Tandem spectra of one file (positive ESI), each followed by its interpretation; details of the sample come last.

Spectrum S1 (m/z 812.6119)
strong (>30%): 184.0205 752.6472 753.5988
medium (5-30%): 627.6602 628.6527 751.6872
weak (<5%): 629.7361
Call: Best ion formula, uncertain: C46H87NO8P+. This scan alone may not settle the call. RT 58.3 min.

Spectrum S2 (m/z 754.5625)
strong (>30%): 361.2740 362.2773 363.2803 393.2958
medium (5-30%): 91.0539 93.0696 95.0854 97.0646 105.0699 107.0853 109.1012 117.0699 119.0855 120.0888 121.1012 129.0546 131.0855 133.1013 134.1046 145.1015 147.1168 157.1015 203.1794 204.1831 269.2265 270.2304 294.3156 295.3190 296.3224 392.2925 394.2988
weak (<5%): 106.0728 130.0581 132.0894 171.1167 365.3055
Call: Low-mass fragments fit 157.1015 C12H13+, 147.1168 C11H15+, 145.1015 C11H13+, 133.1013 C10H13+, 131.0855 C10H11+, 129.0546 C6H9O3+, 121.1012 C9H13+, 119.0855 C9H11+, 117.0699 C9H9+, 109.1012 C8H13+, 107.0853 C8H11+, 105.0699 C8H9+, 97.0646 C6H9O+, 95.0854 C7H11+, 93.0696 C7H9+, 91.0539 C7H7+. RT 58.4 min.

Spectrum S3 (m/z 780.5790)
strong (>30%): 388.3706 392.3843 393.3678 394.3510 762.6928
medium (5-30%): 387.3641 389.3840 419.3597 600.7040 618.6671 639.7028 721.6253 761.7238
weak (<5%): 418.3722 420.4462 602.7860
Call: Ion formula C45H81NO7P+; adduct and structure open. What was isolated is the M+2 isotope of that ion. RT 58.5 min.

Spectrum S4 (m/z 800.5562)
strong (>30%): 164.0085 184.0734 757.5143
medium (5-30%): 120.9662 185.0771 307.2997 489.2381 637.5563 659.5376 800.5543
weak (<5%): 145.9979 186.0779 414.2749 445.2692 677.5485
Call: Best ion formula, uncertain: C45H80NNaO7P+. RT 58.7 min.
Peak assignments: 145.9979: C2H6NNaO3P+; 164.0085: C2H8NNaO4P+; 307.2997: C21H39O+; 489.2381: C25H39NaO6P+; 637.5563: C43H73O3+ (loss of C2H7NNaO4P); 659.5376: C43H72NaO3+ (loss of C2H8NO4P); 757.5143: C43H75NaO7P+ (loss of C2H5N); 800.5543: C45H80NNaO7P+ precursor

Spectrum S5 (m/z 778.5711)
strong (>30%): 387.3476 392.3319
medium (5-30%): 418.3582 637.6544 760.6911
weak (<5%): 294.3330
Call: Ion formula C45H81NO7P+; adduct and structure open. This scan alone may not settle the call. RT 58.7 min.
Peak assignments: 387.3476: C23H47O4+; 392.3319: C28H42N+

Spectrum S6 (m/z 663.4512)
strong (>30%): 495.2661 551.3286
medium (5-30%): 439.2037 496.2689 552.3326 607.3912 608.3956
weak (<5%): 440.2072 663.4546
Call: [M+H]+ of C42H63O4P, probably Tris(2,4-di-tert-butylphenyl)phosphate, CC(C)(C)c1ccc(OP(=O)(Oc2ccc(C(C)(C)C)cc2C(C)(C)C)Oc2ccc(C(C)(C)C)cc2C(C)(C)C)c(C(C)(C)C)c1. Class: Organic phosphoric acids and derivatives. RT 58.7 min.
Possible structures for C42H63O4P [M+H]+ (probability): 0.83 Tris(2,4-di-tert-butylphenyl)phosphate, CC(C)(C)c1ccc(OP(=O)(Oc2ccc(C(C)(C)C)cc2C(C)(C)C)Oc2ccc(C(C)(C)C)cc2C(C)(C)C)c(C(C)(C)C)c1; 0.17 none of these
Peak assignments: 439.2037: C26H32O4P+; 495.2661: C30H40O4P+ (loss of C12H24); 551.3286: C34H48O4P+ (loss of C8H16); 607.3912: C38H56O4P+ (loss of C4H8); 663.4546: C42H64O4P+ precursor

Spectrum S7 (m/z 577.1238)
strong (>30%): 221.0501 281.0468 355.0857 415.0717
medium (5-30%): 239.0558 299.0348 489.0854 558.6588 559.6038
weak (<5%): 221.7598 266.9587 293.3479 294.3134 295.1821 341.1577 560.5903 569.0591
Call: Likely siloxane background ion. This scan alone may not settle the call. RT 58.8 min.

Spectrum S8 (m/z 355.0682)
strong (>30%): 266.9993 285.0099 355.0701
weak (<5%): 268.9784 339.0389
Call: Likely siloxane background ion. RT 58.8 min.

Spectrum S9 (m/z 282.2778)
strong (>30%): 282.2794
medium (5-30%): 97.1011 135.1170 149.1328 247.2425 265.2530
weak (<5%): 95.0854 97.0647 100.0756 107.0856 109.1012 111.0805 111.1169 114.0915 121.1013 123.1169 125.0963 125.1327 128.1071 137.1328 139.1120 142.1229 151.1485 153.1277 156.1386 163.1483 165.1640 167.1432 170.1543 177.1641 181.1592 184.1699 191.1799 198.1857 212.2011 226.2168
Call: A weak lead: FA 18:1 amide, C18H35NO, [M+H]+. RT 58.8 min.
Peak assignments: 95.0854: C7H11+ (loss of C11H25NO); 97.0647: C6H9O+ (loss of C12H27N); 97.1011: C7H13+ (loss of C11H23NO); 100.0756: C5H10NO+ (loss of C13H26); 107.0856: C8H11+ (loss of C10H25NO); 109.1012: C8H13+ (loss of C10H23NO); 111.0805: C7H11O+ (loss of C11H25N); 111.1169: C8H15+ (loss of C10H21NO); 114.0915: C6H12NO+ (loss of C12H24); 121.1013: C9H13+ (loss of C9H23NO); 123.1169: C9H15+ (loss of C9H21NO); 125.0963: C8H13O+ (loss of C10H23N); 125.1327: C9H17+ (loss of C9H19NO); 128.1071: C7H14NO+ (loss of C11H22); 135.1170: C10H15+ (loss of C8H21NO); 137.1328: C10H17+ (loss of C8H19NO); 139.1120: C9H15O+ (loss of C9H21N); 142.1229: C8H16NO+ (loss of C10H20); 149.1328: C11H17+ (loss of C7H19NO); 151.1485: C11H19+ (loss of C7H17NO); 153.1277: C10H17O+ (loss of C8H19N); 156.1386: C9H18NO+ (loss of C9H18); 165.1640: C12H21+ (loss of C6H15NO); 167.1432: C11H19O+ (loss of C7H17N); 170.1543: C10H20NO+ (loss of C8H16); 181.1592: C12H21O+ (loss of C6H15N); 184.1699: C11H22NO+ (loss of C7H14); 198.1857: C12H24NO+ (loss of C6H12); 212.2011: C13H26NO+ (loss of C5H10); 226.2168: C14H28NO+ (loss of C4H8); 247.2425: C18H31+ (loss of H2O + NH3); 265.2530: C18H33O+ (loss of NH3); 282.2794: C18H36NO+ precursor

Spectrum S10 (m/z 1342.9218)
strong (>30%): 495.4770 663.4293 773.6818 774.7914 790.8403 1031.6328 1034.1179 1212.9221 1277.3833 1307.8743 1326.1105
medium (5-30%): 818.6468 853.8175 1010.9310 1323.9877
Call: Best ion formula, uncertain: C84H130NO8P2+. This ion alone may not settle the call. Much of the strong signal is not assigned to this ion. RT 58.8 min.

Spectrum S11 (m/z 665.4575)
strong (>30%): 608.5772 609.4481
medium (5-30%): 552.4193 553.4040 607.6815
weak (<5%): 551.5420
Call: Best ion formula, uncertain: C42H64O4P+. What was isolated is the M+2 isotope of that ion. RT 58.8 min.

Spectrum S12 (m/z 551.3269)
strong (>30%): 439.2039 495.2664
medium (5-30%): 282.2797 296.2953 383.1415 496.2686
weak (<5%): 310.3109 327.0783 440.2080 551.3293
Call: [M+H]+ of C34H47O4P; best candidate, uncertain: bis(2,4-ditert-butylphenyl) phenyl phosphate, CC(C)(C)c1ccc(OP(=O)(Oc2ccccc2)Oc2ccc(C(C)(C)C)cc2C(C)(C)C)c(C(C)(C)C)c1. Class: Organic phosphoric acids and derivatives. RT 58.9 min.
Possible structures for C34H47O4P [M+H]+ (probability): 0.54 bis(2,4-ditert-butylphenyl) phenyl phosphate, CC(C)(C)c1ccc(OP(=O)(Oc2ccccc2)Oc2ccc(C(C)(C)C)cc2C(C)(C)C)c(C(C)(C)C)c1; 0.46 none of these
Peak assignments: 327.0783: C18H16O4P+; 383.1415: C22H24O4P+ (loss of C12H24); 439.2039: C26H32O4P+ (loss of C8H16); 495.2664: C30H40O4P+ (loss of C4H8); 551.3293: C34H48O4P+ precursor

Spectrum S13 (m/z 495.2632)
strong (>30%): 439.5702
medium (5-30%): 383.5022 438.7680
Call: Ion formula C30H40O4P+; adduct and structure open. This scan alone may not settle the call. Much of the strong signal is not assigned to this ion. RT 58.9 min.

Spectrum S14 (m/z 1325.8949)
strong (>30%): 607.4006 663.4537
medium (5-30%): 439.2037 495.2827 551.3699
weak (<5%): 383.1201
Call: Best ion formula, uncertain: C84H127O8P2+. This ion alone may not settle the call. Much of the strong signal is not assigned to this ion. RT 58.9 min.

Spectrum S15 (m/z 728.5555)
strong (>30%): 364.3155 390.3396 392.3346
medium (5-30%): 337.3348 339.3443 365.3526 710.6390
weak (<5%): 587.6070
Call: Best ion formula, uncertain: C41H79NO7P+. This scan alone may not settle the call. RT 59.0 min.

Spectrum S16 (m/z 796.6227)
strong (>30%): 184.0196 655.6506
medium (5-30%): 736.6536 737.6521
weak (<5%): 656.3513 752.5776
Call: Best ion formula, uncertain: C46H87NO7P+. This scan alone may not settle the call. RT 59.0 min.

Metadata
Organism: Homo sapiens
Acquired on: LTQ Orbitrap Velos
Treatment: mock infection
Method: lipidomics, positive mode
Time: 7 hours
Material: Calu-3 2B4 cells
Title: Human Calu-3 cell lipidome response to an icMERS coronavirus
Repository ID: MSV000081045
